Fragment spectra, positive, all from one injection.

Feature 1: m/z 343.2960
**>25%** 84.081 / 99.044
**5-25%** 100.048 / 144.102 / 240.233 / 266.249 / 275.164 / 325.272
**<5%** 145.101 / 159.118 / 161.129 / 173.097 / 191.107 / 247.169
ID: Candidate ion formulas, none certain: C19H39N2O3+, score 0.58. Assuming C19H39N2O3+: fragments: 266.249 C17H32NO+, 240.233 C15H30NO+, 144.102 C7H14NO2+, 99.044 C5H7O2+, 84.081 C5H10N+. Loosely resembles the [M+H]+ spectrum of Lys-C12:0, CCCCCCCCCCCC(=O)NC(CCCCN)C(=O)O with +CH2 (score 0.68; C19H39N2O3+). Elutes at 532 s.

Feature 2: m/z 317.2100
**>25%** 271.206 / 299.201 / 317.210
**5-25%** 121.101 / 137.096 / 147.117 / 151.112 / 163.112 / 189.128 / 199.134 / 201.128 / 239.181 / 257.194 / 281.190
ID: Precursor loses 2 H2O to 281.190. Low-mass fragments fit 163.112 C11H15O+, 151.112 C10H15O+, 147.117 C11H15+, 137.096 C9H13O+, 121.101 C9H13+. Elutes at 568 s.

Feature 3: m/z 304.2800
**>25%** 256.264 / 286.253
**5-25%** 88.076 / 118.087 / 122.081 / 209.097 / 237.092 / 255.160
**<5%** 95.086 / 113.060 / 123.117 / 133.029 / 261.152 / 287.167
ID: Low-mass fragments fit 88.076 C4H10NO+. Elutes at 561 s.

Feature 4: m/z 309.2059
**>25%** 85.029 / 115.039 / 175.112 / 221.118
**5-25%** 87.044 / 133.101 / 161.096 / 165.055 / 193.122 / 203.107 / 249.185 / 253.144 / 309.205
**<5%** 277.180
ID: C18H29O4+; most likely C18H28O4 as [M+H]+. No structure assigned. Confidence 0.84. Elutes at 617 s.
Fragment ions: 85.029 C4H5O2+; 87.044 C4H7O2+; 115.039 C5H7O3+; 133.101 C10H13+; 161.096 C11H13O+; 165.055 C9H9O3+; 175.112 C12H15O+; 193.122 C12H17O2+; 221.118 C13H17O3+ (C5H12O lost); 249.185 C16H25O2+ (C2H4O2 lost); 253.144 C14H21O4+ (C4H8 lost); 277.180 C17H25O3+ (CH4O lost); 309.205 C18H29O4+ (precursor)

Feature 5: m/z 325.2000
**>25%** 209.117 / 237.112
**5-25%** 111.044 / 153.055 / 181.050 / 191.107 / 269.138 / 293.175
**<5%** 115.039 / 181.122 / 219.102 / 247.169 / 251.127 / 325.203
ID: C18H29O5+; most likely C18H28O5 as [M+H]+. No structure assigned. Confidence 0.84. Elutes at 605 s.
Fragment ions: 111.044 C6H7O2+; 153.055 C8H9O3+; 181.050 C9H9O4+; 191.107 C12H15O2+; 209.117 C12H17O3+; 237.112 C13H17O4+ (C5H12O lost); 269.138 C14H21O5+ (C4H8 lost); 293.175 C17H25O4+ (CH4O lost); 325.203 C18H29O5+ (precursor)

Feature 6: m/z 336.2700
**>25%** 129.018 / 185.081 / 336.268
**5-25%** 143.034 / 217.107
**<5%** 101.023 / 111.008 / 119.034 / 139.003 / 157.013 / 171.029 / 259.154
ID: Low-mass fragments fit 129.018 C5H5O4+. Elutes at 586 s.

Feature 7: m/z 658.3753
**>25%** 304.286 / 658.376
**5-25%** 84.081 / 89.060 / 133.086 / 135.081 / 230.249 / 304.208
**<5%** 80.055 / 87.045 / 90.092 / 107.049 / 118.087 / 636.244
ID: Low-mass fragments fit 135.081 C9H11O+, 133.086 C6H13O3+, 118.087 C5H12NO2+, 107.049 C7H7O+, 90.092 C4H12NO+, 89.060 C4H9O2+, 87.045 C4H7O2+, 84.081 C5H10N+. Elutes at 558 s.

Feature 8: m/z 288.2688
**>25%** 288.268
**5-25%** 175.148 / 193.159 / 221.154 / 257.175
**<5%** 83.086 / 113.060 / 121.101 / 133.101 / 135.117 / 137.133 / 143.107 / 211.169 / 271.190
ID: Low-mass fragments fit 137.133 C10H17+, 135.117 C10H15+, 133.101 C10H13+, 121.101 C9H13+, 83.086 C6H11+. Elutes at 582 s.

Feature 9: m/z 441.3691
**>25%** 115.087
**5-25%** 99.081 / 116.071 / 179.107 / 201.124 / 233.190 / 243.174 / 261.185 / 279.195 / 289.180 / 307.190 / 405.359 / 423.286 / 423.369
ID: C25H49N2O4+; most likely C25H48N2O4 as [M+H]+. No structure assigned. Confidence 0.82. Elutes at 600 s.
Fragment ions: 99.081 C6H11O+; 115.087 C5H11N2O+; 116.071 C5H10NO2+; 179.107 C11H15O2+; 201.124 C9H17N2O3+; 233.190 C16H25O+

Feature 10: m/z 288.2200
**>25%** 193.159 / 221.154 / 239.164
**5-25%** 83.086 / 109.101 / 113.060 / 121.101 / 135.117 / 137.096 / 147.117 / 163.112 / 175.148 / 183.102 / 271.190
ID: Low-mass fragments fit 109.101 C8H13+, 83.086 C6H11+. Elutes at 591 s.

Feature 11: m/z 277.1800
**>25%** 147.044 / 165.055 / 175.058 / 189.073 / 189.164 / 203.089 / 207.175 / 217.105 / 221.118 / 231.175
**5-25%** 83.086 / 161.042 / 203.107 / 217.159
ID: C17H25O3+; most likely C17H24O3 as [M+H]+. No structure assigned. Confidence 0.87. Elutes at 602 s.
Fragment ions: 83.086 C6H11+; 147.044 C9H7O2+; 165.055 C9H9O3+; 189.164 C14H21+ (C3H4O3 lost); 203.107 C13H15O2+ (C4H10O lost); 207.175 C14H23O+ (C3H2O2 lost); 217.159 C15H21O+ (C2H4O2 lost); 221.118 C13H17O3+ (C4H8 lost); 231.175 C16H23O+ (CH2O2 lost)
Chance of each structure for C17H24O3 [M+H]+: 3,5-Di-tert-butyl-4-hydroxycinnamic acid, (E)-, CC(C)(C)c1cc(C=CC(=O)O)cc(C(C)(C)C)c1O (44%); none of these (56%)

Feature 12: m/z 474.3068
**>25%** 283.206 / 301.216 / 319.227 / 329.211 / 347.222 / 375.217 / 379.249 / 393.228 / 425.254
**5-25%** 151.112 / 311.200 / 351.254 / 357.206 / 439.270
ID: C24H44NO8+; most likely C24H40O8 as [M+NH4]+. No structure assigned. Confidence 0.97. Elutes at 594 s.
Fragment ions: 151.112 C10H15O+; 311.200 C21H27O2+; 329.211 C21H29O3+; 347.222 C21H31O4+; 351.254 C21H35O4+; 357.206 C22H29O4+; 375.217 C22H31O5+ (C2H13NO3 lost); 379.249 C22H35O5+ (C2H9NO3 lost); 393.228 C22H33O6+ (C2H11NO2 lost); 425.254 C23H37O7+ (CH7NO lost); 439.270 C24H39O7+ (H2O + NH3 lost)

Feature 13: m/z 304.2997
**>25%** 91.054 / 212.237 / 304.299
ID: [M]+ of C21H38N: Benzododecinium, CCCCCCCCCCCC[N+](C)(C)Cc1ccccc1, or an isomer much like it. Class: Benzene and substituted derivatives. Confidence 0.97. Elutes at 597 s.
Fragment ions: 91.054 C7H7+; 212.237 C14H30N+ (C7H8 lost); 304.299 C21H38N+ (precursor)
Chance of each structure for C21H38N [M]+: Benzododecinium, CCCCCCCCCCCC[N+](C)(C)Cc1ccccc1 (97%); none of these (3%)

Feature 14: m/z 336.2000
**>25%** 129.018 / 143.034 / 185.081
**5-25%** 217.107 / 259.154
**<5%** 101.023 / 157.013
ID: Low-mass fragments fit 129.018 C5H5O4+. Elutes at 586 s.

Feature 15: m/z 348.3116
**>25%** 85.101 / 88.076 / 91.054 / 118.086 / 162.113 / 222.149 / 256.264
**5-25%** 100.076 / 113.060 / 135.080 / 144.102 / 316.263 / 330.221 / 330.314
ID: C19H42NO4+; most likely C19H41NO4 as [M+H]+. No structure assigned. Confidence 0.86. Elutes at 562 s.
Fragment ions: 85.101 C6H13+; 88.076 C4H10NO+; 91.054 C7H7+; 100.076 C5H10NO+; 113.060 C6H9O2+; 118.086 C5H12NO2+; 135.080 C9H11O+; 144.102 C7H14NO2+; 162.113 C7H16NO3+; 256.264 C16H34NO+ (C3H8O3 lost)
Chance of each structure for C19H41NO4 [M+H]+: 1-[bis(2-hydroxyethyl)amino]-3-dodecoxypropan-2-ol, CCCCCCCCCCCCOCC(O)CN(CCO)CCO (13%); none of these (87%)

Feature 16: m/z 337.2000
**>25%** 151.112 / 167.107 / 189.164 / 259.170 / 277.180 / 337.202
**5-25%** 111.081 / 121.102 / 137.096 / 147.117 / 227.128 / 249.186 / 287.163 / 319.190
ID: Ion formula probably C19H29O5+. Confidence 0.79. Elutes at 560 s.
Fragment ions: 111.081 C7H11O+; 121.102 C9H13+; 137.096 C9H13O+; 147.117 C11H15+; 151.112 C10H15O+; 167.107 C10H15O2+; 189.164 C14H21+; 227.128 C12H19O4+; 249.186 C16H25O2+ (C3H4O3 lost); 259.170 C17H23O2+ (C2H6O3 lost); 277.180 C17H25O3+ (C2H4O2 lost); 319.190 C19H27O4+ (H2O lost); 337.202 C19H29O5+ (precursor)

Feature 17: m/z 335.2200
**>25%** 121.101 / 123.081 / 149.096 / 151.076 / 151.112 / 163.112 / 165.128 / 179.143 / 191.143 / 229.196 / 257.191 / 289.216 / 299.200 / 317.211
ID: Precursor loses CH2O2 to 289.216. Low-mass fragments fit 165.128 C11H17O+, 151.112 C10H15O+, 149.096 C10H13O+, 123.081 C8H11O+, 121.101 C9H13+. Elutes at 564 s.

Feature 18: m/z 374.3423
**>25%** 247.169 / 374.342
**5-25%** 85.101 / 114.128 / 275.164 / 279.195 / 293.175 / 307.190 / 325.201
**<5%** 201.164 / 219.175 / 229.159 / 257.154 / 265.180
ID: Composition C25H44NO+; not identified further. This scan alone may not settle the call. Elutes at 598 s.

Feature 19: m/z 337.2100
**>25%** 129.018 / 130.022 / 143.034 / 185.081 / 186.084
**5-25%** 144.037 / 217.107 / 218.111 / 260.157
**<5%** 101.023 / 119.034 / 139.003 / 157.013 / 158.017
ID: Low-mass fragments fit 143.034 C6H7O4+, 129.018 C5H5O4+. Elutes at 585 s.

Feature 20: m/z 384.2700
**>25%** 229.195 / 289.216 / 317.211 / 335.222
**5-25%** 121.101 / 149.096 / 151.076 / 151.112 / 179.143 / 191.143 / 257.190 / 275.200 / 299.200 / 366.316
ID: Low-mass fragments fit 151.112 C10H15O+, 151.076 C9H11O2+, 149.096 C10H13O+, 121.101 C9H13+. Elutes at 616 s.

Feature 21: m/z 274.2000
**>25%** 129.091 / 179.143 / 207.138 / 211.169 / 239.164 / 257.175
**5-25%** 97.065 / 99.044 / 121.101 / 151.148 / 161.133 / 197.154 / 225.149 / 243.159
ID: Ion formula probably C14H28NO4+. Confidence 0.74. Elutes at 538 s.
Fragment ions: 97.065 C6H9O+; 99.044 C5H7O2+; 121.101 C9H13+; 129.091 C7H13O2+; 151.148 C11H19+; 161.133 C12H17+; 179.143 C12H19O+ (C2H9NO3 lost); 197.154 C12H21O2+ (C2H7NO2 lost); 207.138 C13H19O2+ (CH9NO2 lost); 211.169 C13H23O2+ (CH5NO2 lost); 225.149 C13H21O3+ (CH7NO lost); 239.164 C14H23O3+ (H2O + NH3 lost); 243.159 C13H23O4+ (CH5N lost); 257.175 C14H25O4+ (NH3 lost)

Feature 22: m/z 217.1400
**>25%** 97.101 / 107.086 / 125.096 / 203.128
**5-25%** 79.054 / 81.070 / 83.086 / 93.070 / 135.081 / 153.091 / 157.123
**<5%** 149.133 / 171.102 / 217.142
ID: Unassigned. Elutes at 556 s.

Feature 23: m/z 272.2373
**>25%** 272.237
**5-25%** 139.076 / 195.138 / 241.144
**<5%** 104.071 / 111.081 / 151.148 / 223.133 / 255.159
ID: Low-mass fragments fit 151.148 C11H19+. Elutes at 542 s.

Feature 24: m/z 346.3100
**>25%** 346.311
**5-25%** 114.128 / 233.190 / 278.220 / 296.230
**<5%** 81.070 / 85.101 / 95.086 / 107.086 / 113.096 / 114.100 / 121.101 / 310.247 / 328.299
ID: Ion formula probably C23H40NO+. This scan alone may not settle the call. Confidence 0.84. Elutes at 577 s.
Fragment ions: 81.070 C6H9+; 85.101 C6H13+; 95.086 C7H11+; 107.086 C8H11+; 113.096 C7H13O+; 114.128 C7H16N+; 121.101 C9H13+; 233.190 C16H25O+; 328.299 C23H38N+ (H2O lost); 346.311 C23H40NO+ (precursor)

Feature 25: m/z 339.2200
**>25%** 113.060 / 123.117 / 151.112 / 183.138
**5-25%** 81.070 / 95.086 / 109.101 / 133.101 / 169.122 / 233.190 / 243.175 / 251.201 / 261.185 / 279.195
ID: Low-mass fragments fit 151.112 C10H15O+, 133.101 C10H13+, 123.117 C9H15+, 113.060 C6H9O2+, 109.101 C8H13+, 95.086 C7H11+, 81.070 C6H9+. Elutes at 595 s.

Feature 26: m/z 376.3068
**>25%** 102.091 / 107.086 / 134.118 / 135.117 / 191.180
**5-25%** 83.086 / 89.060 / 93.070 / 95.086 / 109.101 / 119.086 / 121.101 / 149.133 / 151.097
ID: Ion formula probably C20H42NO5+. Confidence 0.72. Elutes at 584 s.
Fragment ions: 83.086 C6H11+; 93.070 C7H9+; 95.086 C7H11+; 107.086 C8H11+; 109.101 C8H13+; 119.086 C9H11+; 121.101 C9H13+; 135.117 C10H15+; 149.133 C11H17+; 151.097 C6H15O4+; 191.180 C14H23+

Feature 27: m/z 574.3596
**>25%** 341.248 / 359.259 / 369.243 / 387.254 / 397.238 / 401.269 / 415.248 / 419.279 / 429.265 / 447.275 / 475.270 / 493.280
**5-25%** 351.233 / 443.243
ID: Ion formula probably C29H52NO10+. Much of the strong signal is not assigned to this ion. Elutes at 607 s.

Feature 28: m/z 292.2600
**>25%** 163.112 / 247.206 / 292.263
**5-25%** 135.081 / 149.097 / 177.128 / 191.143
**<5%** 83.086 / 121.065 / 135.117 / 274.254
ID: No annotation. Elutes at 549 s.

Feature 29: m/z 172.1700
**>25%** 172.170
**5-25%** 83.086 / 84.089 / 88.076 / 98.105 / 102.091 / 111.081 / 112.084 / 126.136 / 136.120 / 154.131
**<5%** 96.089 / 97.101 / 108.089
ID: C10H22NO+; most likely C10H21NO as [M+H]+. No structure assigned. Elutes at 542 s.

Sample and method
Source given for the study: environmental samples
Acquired on: Q Exactive
Extract: solid-phase extraction (PPL)
Material: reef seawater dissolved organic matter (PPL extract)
Setting: coral reef, Moorea
Study: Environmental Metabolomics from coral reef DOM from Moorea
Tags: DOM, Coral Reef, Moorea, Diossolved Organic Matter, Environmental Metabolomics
